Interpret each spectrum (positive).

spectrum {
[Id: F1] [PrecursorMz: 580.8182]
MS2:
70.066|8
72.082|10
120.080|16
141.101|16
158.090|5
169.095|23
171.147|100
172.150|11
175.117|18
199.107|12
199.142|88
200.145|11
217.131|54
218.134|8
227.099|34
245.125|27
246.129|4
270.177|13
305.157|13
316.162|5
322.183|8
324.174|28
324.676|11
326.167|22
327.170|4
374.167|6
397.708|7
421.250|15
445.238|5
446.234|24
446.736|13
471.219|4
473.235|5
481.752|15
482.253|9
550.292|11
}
Low-mass fragments fit 72.082 C4H10N+, 70.066 C4H8N+. Formula: undetermined. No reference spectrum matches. Observed at 262 s.

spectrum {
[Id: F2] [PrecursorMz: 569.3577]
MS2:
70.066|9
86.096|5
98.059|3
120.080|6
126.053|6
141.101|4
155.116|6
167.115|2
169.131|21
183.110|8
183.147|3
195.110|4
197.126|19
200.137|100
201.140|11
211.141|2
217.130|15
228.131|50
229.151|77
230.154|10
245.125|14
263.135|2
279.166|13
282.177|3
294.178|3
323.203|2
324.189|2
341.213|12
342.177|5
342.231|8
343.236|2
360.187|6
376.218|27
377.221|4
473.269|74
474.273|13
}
Low-mass fragments fit 86.096 C5H12N+, 70.066 C4H8N+. Formula: undetermined. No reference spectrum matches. Observed at 263 s.

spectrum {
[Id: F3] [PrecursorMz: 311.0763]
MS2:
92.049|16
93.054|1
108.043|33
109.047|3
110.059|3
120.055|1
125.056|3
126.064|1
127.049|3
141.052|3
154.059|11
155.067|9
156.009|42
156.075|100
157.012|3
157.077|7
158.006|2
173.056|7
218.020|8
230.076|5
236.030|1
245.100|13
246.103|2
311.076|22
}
Low-mass fragments fit 173.056 C6H9N2O4+, 92.049 C6H6N+. Formula: undetermined. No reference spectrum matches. Observed at 263 s.

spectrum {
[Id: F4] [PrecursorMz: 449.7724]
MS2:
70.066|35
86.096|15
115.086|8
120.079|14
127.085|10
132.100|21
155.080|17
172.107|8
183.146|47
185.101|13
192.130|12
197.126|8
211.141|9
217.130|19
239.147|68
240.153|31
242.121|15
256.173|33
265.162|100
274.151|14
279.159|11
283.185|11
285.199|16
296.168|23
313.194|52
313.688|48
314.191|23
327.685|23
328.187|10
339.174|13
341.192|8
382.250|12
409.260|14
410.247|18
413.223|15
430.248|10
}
Low-mass fragments fit 86.096 C5H12N+, 70.066 C4H8N+. Formula: undetermined. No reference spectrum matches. Observed at 263 s.

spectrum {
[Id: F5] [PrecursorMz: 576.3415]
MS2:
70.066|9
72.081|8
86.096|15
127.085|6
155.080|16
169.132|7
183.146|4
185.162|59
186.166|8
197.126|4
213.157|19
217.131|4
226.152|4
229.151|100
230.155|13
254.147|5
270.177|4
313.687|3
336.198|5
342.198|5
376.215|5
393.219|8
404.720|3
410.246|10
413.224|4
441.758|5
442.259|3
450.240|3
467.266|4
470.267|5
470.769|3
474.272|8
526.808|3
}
Best ion formula, uncertain: C29H46N5O7+. This scan alone may not settle the call. Observed at 266 s.

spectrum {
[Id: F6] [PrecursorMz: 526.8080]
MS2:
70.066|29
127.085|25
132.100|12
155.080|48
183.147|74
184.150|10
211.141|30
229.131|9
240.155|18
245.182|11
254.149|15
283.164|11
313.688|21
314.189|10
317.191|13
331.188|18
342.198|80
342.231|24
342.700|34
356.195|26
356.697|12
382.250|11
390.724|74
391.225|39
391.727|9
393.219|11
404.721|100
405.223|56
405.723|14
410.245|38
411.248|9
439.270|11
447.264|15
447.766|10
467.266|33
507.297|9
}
Low-mass fragments fit 70.066 C4H8N+. Formula: undetermined. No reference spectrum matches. Observed at 266 s.

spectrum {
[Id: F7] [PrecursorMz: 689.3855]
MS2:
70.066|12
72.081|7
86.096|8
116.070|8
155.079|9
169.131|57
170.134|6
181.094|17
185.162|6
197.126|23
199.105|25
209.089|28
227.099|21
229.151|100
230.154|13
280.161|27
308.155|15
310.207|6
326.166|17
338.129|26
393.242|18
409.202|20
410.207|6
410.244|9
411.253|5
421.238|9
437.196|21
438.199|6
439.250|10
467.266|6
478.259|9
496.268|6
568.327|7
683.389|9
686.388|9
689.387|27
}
Low-mass fragments fit 86.096 C5H12N+, 72.081 C4H10N+, 70.066 C4H8N+. Formula: undetermined. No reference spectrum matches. Observed at 272 s.

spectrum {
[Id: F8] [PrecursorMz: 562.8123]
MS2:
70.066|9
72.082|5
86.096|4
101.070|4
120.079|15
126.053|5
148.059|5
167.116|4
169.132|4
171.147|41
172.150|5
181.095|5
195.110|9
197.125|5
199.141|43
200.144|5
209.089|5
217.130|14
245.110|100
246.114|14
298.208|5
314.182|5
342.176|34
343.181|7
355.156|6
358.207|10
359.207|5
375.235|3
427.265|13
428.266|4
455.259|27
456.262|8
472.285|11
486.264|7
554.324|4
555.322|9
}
Low-mass fragments fit 72.082 C4H10N+, 70.066 C4H8N+. Formula: undetermined. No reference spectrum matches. Observed at 274 s.

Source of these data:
Source given for the study: food metagenome
Acquired on: maXis
Preparation in this study: Ethanol extraction of food and beverage samples; C18 reversed-phase UHPLC; Bruker maXis Impact Q-TOF; positive polarity LC-MS/MS with ramped collision energies.
Extract: ethanol
Method: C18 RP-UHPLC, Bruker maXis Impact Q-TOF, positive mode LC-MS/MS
Material: food and beverage
Project: Global Foodomics dataset 3500
Repository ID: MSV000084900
